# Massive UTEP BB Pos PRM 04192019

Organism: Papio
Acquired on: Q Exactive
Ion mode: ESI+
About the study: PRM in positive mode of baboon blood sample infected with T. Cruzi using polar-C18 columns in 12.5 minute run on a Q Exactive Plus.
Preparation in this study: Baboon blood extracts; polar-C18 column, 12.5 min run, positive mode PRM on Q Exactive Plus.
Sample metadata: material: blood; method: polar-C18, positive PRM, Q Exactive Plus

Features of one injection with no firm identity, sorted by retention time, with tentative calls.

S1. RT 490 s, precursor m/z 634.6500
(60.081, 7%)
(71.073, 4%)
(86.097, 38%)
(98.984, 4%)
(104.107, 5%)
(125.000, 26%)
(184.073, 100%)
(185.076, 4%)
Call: Low-mass fragments fit 86.097 C5H12N+, 60.081 C3H10N+.

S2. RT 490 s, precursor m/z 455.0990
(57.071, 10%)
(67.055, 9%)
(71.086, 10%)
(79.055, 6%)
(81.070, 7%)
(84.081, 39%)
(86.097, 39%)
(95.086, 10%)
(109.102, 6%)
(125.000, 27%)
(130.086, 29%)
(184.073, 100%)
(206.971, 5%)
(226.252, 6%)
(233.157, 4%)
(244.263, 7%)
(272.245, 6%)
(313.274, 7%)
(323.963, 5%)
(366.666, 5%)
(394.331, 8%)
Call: Low-mass fragments fit 109.102 C8H13+, 95.086 C7H11+, 86.097 C5H12N+, 84.081 C5H10N+, 81.070 C6H9+, 79.055 C6H7+, 71.086 C5H11+, 67.055 C5H7+, 57.071 C4H9+. Possible markers: 84.081 (lysine or pipecolate immonium).

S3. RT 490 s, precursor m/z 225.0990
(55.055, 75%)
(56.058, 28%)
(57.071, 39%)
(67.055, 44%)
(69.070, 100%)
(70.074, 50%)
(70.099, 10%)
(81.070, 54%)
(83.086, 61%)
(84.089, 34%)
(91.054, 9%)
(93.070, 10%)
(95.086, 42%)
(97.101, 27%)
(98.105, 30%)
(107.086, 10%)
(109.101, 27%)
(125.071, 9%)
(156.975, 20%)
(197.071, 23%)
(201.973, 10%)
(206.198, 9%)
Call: Likely inorganic or metal-containing ion. A better scan would help confirm this. Confidence 0.78.

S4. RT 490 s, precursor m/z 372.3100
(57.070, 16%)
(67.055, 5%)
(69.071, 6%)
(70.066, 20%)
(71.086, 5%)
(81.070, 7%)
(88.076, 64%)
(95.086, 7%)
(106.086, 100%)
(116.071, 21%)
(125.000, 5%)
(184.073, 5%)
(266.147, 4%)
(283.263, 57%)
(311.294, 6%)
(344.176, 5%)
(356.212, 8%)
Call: Best ion formula, uncertain: C21H42NO4+. A better scan would help confirm this. Confidence 0.82.
Peaks:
57.070 C4H9+
67.055 C5H7+
69.071 C5H9+
71.086 C5H11+
81.070 C6H9+
95.086 C7H11+
283.263 C18H35O2+ (C3H7NO2 lost)
311.294 C20H39O2+ (CH3NO2 lost)

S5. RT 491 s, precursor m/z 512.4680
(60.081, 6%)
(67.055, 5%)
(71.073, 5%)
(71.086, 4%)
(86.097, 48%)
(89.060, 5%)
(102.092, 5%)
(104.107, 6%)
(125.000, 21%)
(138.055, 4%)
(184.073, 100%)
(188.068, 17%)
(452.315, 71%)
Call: Low-mass fragments fit 104.107 C5H14NO+, 89.060 C4H9O2+, 86.097 C5H12N+, 60.081 C3H10N+.

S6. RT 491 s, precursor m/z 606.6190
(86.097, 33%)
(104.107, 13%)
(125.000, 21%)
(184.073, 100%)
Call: Low-mass fragments fit 104.107 C5H14NO+, 86.097 C5H12N+.

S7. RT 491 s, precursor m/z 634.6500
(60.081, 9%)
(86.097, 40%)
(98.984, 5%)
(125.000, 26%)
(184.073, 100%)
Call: Low-mass fragments fit 86.097 C5H12N+, 60.081 C3H10N+.

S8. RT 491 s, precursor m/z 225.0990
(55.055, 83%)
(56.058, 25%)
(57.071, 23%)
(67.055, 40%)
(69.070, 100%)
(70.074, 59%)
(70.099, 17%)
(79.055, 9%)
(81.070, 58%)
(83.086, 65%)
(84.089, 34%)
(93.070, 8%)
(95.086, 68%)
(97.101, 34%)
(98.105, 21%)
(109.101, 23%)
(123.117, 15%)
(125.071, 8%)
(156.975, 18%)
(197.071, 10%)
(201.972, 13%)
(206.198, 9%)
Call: Likely inorganic or metal-containing ion. A better scan would help confirm this. Confidence 0.78.

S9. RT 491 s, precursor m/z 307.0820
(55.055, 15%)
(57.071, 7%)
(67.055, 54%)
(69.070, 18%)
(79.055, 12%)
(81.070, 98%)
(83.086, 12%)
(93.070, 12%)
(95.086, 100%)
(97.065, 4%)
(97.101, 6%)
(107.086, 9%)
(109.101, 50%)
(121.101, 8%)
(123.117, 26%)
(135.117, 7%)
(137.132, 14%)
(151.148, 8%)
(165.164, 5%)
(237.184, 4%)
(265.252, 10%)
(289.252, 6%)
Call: Formula candidates: C15H15O7+ (score 0.61, explains 83%). Under C15H15O7+: peaks explained: 107.086 C8H11+, 97.065 C6H9O+, 95.086 C7H11+, 93.070 C7H9+, 81.070 C6H9+, 79.055 C6H7+, 69.070 C5H9+, 67.055 C5H7+, 57.071 C4H9+, 55.055 C4H7+.

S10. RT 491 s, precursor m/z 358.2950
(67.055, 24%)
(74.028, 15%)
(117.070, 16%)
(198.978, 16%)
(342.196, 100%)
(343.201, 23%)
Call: The ion is C20H40NO4+. A better scan would help confirm this.

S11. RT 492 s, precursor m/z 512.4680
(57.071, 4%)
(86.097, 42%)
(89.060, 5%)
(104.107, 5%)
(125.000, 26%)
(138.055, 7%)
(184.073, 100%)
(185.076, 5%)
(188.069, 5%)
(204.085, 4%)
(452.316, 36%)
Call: Low-mass fragments fit 104.107 C5H14NO+, 89.060 C4H9O2+, 86.097 C5H12N+.

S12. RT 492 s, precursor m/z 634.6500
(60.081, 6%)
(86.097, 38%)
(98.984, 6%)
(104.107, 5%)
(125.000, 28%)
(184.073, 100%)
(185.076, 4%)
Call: Low-mass fragments fit 104.107 C5H14NO+, 86.097 C5H12N+, 60.081 C3H10N+.

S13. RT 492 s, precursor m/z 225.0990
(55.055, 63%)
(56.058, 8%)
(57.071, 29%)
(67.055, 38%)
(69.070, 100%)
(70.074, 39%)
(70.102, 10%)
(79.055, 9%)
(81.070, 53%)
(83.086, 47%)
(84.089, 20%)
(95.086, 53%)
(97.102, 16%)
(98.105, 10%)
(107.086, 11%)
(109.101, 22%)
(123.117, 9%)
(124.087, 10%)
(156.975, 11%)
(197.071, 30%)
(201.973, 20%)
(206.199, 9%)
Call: Likely inorganic or metal-containing ion. A better scan would help confirm this. Confidence 0.78.

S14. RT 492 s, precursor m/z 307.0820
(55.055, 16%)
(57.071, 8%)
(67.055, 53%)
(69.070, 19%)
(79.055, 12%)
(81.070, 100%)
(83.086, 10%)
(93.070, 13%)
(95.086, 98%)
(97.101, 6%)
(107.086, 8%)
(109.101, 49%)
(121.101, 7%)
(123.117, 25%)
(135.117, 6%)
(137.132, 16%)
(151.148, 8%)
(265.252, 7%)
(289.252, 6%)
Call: Formula candidates: C15H15O7+ (score 0.66, explains 86%). Under C15H15O7+: main product ions: 107.086 C8H11+, 95.086 C7H11+, 93.070 C7H9+, 81.070 C6H9+, 79.055 C6H7+, 69.070 C5H9+, 67.055 C5H7+, 57.071 C4H9+, 55.055 C4H7+.

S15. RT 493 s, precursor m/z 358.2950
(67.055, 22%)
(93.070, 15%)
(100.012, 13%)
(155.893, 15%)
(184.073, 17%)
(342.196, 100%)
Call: The ion is C20H40NO4+. A better scan would help confirm this.
